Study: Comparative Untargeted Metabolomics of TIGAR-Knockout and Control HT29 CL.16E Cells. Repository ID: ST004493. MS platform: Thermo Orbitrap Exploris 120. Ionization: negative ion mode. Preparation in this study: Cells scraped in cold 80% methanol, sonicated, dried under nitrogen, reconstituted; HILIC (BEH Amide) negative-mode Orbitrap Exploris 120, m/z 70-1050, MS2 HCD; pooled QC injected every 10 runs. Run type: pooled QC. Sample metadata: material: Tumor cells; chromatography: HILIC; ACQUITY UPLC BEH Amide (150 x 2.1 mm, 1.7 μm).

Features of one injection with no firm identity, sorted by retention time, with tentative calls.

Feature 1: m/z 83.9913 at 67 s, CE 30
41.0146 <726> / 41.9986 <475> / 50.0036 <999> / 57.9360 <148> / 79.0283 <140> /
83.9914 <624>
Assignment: Tentative composition C3H2NS-.

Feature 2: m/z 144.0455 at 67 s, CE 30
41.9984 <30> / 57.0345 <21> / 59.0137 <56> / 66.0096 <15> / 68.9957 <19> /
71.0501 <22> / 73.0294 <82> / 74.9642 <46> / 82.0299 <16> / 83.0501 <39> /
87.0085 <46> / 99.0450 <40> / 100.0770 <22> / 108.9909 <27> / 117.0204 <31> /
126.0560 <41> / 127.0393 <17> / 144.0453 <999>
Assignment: Tentative composition C9H6NO-.

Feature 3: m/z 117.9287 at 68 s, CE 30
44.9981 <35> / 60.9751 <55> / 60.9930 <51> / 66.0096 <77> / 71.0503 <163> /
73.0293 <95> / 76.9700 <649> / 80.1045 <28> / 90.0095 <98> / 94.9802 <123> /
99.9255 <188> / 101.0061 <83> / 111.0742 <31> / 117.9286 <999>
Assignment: Likely inorganic or metal-containing ion. The spectrum may be mixed.

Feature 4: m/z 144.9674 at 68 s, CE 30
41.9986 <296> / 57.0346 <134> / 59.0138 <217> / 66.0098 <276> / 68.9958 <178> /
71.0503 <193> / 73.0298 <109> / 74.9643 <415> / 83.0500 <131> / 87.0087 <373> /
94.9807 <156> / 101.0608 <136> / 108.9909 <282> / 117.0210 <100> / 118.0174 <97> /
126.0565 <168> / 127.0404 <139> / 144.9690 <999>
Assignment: Losses from the precursor: HCl to 108.9909. No formula scored well. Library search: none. The spectrum may be mixed.

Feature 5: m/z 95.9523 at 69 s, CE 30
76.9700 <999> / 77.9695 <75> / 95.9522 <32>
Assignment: Likely inorganic or metal-containing ion. This scan alone may not settle the call. The spectrum may be mixed.

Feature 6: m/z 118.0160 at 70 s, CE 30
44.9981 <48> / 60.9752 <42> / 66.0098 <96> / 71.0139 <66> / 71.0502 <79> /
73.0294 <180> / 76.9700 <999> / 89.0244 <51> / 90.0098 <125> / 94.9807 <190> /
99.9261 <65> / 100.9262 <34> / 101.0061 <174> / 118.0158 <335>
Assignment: Fragments with one fitting formula: 71.0139 C3H3O2-. No formula scored well. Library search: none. The spectrum may be mixed.

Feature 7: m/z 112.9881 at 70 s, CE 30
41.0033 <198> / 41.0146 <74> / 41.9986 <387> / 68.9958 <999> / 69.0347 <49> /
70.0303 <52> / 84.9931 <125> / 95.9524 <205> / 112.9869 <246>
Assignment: Ion C4HO4-, likely [M-H]- of C4H2O4; structure open. The spectrum may be mixed.

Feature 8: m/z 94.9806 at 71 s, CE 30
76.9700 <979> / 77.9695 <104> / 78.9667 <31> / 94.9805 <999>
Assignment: Likely inorganic or metal-containing ion.

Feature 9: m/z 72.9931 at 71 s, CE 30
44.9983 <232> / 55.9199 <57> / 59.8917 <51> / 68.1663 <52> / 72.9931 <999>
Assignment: The ion is C2HO3-.
Annotated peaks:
  44.9983 CHO2-
  72.9931 C2HO3- (precursor)
Ranked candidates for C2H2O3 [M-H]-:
  glyoxylate, O=CC(=O)O: 30%
  none of these: 70%

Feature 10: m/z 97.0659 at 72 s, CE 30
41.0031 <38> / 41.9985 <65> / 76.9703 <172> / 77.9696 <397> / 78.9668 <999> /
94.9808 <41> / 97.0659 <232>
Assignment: Tentative composition C6H9O-. The spectrum may be mixed.

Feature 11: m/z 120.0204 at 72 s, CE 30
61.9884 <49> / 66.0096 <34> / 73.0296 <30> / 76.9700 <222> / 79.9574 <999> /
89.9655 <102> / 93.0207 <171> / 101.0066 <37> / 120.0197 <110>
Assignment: Likely inorganic or metal-containing ion. The spectrum may be mixed.

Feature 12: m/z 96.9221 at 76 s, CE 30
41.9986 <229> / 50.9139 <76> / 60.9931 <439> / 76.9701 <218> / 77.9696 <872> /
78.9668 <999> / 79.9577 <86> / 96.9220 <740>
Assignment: Likely inorganic or metal-containing ion. The spectrum may be mixed.

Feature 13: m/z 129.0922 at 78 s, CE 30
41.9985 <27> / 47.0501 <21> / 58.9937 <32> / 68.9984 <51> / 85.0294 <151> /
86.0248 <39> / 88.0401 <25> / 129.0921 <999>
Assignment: Ion C7H13O2-, likely [M-H]- of C7H14O2; structure open.

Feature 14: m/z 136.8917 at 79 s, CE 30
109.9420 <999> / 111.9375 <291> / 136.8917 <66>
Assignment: Likely inorganic or metal-containing ion. The spectrum may be mixed.

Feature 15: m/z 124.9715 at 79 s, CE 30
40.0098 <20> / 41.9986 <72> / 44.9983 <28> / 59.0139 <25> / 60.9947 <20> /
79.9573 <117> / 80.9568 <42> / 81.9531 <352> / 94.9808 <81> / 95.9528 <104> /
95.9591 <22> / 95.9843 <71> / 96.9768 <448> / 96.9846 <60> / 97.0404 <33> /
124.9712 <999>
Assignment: Likely inorganic or metal-containing ion. The spectrum may be mixed.

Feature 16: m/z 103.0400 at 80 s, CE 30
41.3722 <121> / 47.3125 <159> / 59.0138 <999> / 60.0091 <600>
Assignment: The ion is C4H7O3-. This scan alone may not settle the call. The spectrum may be mixed.
Annotated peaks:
  59.0138 C2H3O2-

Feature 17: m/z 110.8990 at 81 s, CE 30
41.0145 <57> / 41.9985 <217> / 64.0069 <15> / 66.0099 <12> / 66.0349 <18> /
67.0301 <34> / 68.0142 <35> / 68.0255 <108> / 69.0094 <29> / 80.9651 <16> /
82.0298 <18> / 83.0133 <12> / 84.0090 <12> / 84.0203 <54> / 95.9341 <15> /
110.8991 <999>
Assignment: No formula scored well. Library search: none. The spectrum may be mixed.

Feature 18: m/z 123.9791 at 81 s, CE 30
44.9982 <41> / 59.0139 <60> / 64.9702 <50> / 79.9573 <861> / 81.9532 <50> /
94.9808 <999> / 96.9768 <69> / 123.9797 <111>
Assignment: Ion C2H3O4S-, likely [M-H]- of C2H4O4S; structure open. What was isolated is the M+1 isotope of that ion. The spectrum may be mixed.

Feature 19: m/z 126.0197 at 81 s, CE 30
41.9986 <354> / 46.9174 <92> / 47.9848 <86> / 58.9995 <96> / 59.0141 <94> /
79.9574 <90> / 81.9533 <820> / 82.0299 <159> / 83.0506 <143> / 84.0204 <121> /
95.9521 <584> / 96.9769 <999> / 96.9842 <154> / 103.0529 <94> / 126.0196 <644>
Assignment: Fragments with one fitting formula: 82.0299 C4H4NO-, 59.0141 C2H3O2-. No formula scored well. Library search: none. The spectrum may be mixed.

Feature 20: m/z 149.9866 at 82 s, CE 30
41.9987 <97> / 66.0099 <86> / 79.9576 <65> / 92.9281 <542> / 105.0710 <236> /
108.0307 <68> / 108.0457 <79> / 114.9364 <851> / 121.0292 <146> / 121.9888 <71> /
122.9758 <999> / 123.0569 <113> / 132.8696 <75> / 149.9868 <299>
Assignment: Probably not a sample metabolite as such: iron adduct ion, FeC3H7N2Na-.

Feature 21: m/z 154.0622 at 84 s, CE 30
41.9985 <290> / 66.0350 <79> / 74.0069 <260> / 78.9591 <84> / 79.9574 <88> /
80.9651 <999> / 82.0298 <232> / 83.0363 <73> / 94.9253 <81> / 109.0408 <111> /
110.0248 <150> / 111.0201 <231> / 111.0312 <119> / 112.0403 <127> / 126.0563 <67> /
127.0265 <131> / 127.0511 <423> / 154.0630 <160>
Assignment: The ion is C6H8N3O2-. The spectrum may be mixed.
Annotated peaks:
  41.9985 CNO-
  66.0350 C4H4N-
  82.0298 C4H4NO-
  109.0408 C5H5N2O-
  110.0248 C5H4NO2-
  111.0201 C4H3N2O2-
  112.0403 C5H6NO2-
  127.0511 C5H7N2O2-
  154.0630 C6H8N3O2- (precursor)

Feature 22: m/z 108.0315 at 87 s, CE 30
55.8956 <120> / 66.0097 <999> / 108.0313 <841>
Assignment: Ion C3H2N5-, likely [M-H]- of C3H3N5; structure open. This scan alone may not settle the call.

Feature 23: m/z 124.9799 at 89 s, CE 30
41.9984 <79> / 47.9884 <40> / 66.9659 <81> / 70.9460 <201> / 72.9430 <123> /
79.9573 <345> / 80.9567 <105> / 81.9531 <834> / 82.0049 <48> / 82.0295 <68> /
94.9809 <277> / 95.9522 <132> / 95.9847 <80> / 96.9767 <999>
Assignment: Likely inorganic or metal-containing ion. The spectrum may be mixed.

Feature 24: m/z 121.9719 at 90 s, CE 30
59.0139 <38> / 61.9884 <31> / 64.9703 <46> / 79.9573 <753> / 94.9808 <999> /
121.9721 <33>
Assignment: Likely inorganic or metal-containing ion. The spectrum may be mixed.

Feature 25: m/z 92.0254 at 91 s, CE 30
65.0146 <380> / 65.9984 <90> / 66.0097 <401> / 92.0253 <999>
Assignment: Ion C4H2N3-, likely [M-H]- of C4H3N3; structure open.
Annotated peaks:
  65.0146 C3HN2-
  92.0253 C4H2N3- (precursor)
